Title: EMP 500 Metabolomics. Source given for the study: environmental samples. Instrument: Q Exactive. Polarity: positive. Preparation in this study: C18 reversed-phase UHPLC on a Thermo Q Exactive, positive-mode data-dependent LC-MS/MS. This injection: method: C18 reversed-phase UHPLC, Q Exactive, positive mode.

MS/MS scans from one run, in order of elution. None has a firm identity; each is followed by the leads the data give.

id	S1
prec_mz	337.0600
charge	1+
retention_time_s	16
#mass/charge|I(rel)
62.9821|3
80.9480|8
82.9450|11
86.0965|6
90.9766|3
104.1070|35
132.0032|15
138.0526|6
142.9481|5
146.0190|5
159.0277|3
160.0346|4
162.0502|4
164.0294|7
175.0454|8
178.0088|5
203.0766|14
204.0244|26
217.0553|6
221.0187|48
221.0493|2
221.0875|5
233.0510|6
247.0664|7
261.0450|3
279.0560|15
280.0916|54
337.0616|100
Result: Low-mass fragments fit 104.1070 C5H14NO+, 86.0965 C5H12N+. Possible markers: 104.1070 (choline).

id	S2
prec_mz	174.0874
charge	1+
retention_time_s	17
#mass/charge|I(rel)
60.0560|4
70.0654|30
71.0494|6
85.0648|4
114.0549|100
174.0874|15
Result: [M+H]+ of C6H11N3O3, probably 2-oxoarginine, N=C(N)NCCCC(=O)C(=O)O.
Peak formulas, by exact mass: 70.0654 = C4H8N+ | 71.0494 = C4H7O+ | 85.0648 = C5H9O+ (CH3N3O2 lost) | 114.0549 = C5H8NO2+ (CH4N2O lost) | 174.0874 = C6H12N3O3+ precursor
Ranked candidates for C6H11N3O3 [M+H]+: 2-oxoarginine, N=C(N)NCCCC(=O)C(=O)O, p=70% | not listed, p=30%

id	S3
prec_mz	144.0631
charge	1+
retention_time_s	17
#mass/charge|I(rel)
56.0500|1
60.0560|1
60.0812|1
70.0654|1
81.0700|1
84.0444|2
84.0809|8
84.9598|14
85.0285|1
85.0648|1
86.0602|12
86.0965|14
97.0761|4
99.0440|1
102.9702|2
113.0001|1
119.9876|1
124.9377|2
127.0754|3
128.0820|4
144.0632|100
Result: Low-mass fragments fit 60.0812 C3H10N+.

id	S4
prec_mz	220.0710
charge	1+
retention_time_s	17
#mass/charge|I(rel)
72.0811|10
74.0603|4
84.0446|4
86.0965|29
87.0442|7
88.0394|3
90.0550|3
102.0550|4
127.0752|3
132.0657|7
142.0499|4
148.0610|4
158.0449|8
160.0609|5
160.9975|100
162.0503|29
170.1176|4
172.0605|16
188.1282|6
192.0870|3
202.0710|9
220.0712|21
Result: Ion formula probably C6H16NNaO4P+. A better scan would help confirm this.
Peak formulas, by exact mass: 72.0811 = C4H10N+ | 74.0603 = C3H8NO+ | 86.0965 = C5H12N+ | 160.9975 = C3H7NaO4P+ (C3H9N lost) | 220.0712 = C6H16NNaO4P+ precursor
Ranked candidates for C6H16NO4P [M+Na]+: 2-[hydroxy(methoxy)phosphoryl]oxyethyl-trimethylazanium, COP(=O)([O-])OCC[N+](C)(C)C, p=30% | [(2S)-2-hydroxy-3-phosphonopropyl]-trimethylazanium, C[N+](C)(C)CC(O)CP(=O)([O-])O, p=3% | not listed, p=67%

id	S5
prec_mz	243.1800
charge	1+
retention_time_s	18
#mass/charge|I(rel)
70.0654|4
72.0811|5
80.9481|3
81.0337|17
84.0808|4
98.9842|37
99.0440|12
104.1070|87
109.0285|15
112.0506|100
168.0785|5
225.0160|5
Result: Low-mass fragments fit 104.1070 C5H14NO+, 72.0811 C4H10N+. Possible markers: 104.1070 (choline).

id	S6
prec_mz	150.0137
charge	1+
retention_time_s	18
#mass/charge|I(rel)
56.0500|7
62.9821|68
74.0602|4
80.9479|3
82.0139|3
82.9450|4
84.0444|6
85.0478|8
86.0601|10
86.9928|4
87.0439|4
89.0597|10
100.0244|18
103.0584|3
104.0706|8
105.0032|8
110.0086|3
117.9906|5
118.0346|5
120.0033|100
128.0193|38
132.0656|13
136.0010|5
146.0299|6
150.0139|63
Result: Reads as inorganic or metal-containing ion. A better scan would help confirm this.

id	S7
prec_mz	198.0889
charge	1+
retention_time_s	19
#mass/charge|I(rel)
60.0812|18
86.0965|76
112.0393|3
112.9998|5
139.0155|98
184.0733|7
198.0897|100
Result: Ion formula C6H17NO4P+; adduct and structure open.
Peak formulas, by exact mass: 60.0812 = C3H10N+ | 86.0965 = C5H12N+ | 112.9998 = CH6O4P+ (C5H11N lost) | 139.0155 = C3H8O4P+ (C3H9N lost) | 184.0733 = C5H15NO4P+ (CH2 lost) | 198.0897 = C6H17NO4P+ precursor
Ranked candidates for C6H16NO4P [M+H]+: 2-[hydroxy(methoxy)phosphoryl]oxyethyl-trimethylazanium, COP(=O)([O-])OCC[N+](C)(C)C, p=30% | not listed, p=70%

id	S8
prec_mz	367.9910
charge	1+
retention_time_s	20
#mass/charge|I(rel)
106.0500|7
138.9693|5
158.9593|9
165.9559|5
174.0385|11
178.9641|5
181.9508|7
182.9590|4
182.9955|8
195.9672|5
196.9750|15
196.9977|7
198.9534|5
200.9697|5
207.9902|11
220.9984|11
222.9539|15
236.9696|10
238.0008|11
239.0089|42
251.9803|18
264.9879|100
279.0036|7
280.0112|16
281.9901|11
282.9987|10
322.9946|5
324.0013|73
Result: Reads as metal adduct ion.
